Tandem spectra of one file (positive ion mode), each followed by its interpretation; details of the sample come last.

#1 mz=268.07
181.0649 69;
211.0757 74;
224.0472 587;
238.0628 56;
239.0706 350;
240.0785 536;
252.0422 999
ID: No formula scored well. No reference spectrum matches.

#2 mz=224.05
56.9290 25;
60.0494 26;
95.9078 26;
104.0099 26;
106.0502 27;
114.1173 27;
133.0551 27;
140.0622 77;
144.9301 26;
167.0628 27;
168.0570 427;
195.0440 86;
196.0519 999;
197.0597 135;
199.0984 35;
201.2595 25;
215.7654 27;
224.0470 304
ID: Likely calcium adduct ion: CaC13H12O+.

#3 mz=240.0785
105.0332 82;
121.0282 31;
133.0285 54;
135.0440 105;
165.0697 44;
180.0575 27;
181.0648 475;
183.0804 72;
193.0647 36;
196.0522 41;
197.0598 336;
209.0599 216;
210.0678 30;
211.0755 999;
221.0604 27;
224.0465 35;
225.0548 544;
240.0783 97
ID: Likely calcium adduct ion: CaC9H16N2O3+.

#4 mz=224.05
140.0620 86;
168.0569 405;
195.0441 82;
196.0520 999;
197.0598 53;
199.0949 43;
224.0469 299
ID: Likely calcium adduct ion: CaC13H12O+.

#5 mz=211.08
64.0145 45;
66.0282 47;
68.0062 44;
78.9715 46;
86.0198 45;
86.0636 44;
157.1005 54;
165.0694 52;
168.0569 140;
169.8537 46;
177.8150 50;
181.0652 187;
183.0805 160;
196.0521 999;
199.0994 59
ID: Likely calcium adduct ion: CaC13H15+.

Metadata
Acquired on: LTQ Orbitrap
Study design: Reference polyphenol standards (flavonoids) were analysed by direct infusion nanoESI with multi-stage MSn fragmentation to build spectral trees. The aim is compound differentiation and annotation, not a biological comparison.
Material: polyphenol standard compound
Extract: 75% methanol with 0.1% formic acid
Run type: standard
Study: MSn study of polyphenol standards
